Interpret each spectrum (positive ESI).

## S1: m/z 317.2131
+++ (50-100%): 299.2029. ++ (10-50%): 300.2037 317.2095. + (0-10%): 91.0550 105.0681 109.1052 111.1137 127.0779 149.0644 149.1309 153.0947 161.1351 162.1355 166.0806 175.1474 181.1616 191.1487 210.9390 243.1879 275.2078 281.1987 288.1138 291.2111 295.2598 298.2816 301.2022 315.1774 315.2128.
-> Best ion formula, uncertain: C20H29O3+. This scan alone may not settle the call. Elutes at 5.1 min.

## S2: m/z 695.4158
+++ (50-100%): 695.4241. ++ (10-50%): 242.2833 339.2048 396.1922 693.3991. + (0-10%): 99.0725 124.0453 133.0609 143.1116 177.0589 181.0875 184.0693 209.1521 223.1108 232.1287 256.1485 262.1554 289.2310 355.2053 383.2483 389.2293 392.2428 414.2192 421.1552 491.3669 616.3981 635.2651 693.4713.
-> Best ion formula, uncertain: C32H64NaO14+. This ion alone may not settle the call. Elutes at 5.1 min.

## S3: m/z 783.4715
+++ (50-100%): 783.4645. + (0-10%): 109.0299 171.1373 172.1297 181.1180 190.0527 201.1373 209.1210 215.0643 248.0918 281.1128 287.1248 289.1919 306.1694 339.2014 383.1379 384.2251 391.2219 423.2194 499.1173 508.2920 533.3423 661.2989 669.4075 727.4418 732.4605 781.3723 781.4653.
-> Ion formula C36H72NaO16+; adduct and structure open. This ion alone may not settle the call. Elutes at 5.1 min.

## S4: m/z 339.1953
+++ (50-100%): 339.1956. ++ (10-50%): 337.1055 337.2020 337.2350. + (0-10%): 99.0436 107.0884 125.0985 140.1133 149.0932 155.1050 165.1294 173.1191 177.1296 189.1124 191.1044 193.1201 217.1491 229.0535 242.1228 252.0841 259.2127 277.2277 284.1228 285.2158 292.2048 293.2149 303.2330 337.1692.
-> Best ion formula, uncertain: C20H28NaO3+. This ion alone may not settle the call. Elutes at 5.1 min.

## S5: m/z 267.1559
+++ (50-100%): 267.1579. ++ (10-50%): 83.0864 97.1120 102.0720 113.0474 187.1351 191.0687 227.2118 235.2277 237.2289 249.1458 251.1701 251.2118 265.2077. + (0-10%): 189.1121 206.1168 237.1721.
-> Best ion formula, uncertain: C13H24NaO4+. This scan alone may not settle the call. Elutes at 5.1 min.

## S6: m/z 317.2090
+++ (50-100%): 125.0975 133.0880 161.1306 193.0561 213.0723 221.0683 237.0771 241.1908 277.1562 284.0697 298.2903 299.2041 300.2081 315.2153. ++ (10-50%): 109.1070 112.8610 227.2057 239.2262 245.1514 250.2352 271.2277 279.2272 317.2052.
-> Best ion formula, uncertain: C20H29O3+. This scan alone may not settle the call. Much of the strong signal is not assigned to this ion. Elutes at 5.1 min.

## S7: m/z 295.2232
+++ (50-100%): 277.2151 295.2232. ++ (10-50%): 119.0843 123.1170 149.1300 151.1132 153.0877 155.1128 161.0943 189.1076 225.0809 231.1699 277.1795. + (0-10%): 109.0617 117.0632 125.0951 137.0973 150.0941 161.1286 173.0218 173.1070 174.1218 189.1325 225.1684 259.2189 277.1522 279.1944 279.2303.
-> Formula candidates: C16H32NaO3+ (54% of fragment height). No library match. Elutes at 5.1 min.

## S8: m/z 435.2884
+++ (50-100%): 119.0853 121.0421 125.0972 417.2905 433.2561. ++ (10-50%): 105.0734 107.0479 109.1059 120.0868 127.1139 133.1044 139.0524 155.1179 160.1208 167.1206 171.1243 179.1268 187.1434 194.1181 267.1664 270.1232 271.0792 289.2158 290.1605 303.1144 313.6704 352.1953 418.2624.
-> Best ion formula, uncertain: C24H39N2O5+. This scan alone may not settle the call. Elutes at 5.2 min.

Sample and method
Organism or sample type: Homo sapiens
Acquired on: maXis
Preparation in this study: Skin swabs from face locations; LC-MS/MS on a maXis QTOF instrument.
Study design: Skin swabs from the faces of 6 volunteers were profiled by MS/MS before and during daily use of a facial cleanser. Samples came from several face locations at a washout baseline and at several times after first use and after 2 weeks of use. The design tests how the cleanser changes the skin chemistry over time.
This injection: material: facial skin swab; time: end of washout, week 4; treatment: no cleanser (washout, water only)
Dataset: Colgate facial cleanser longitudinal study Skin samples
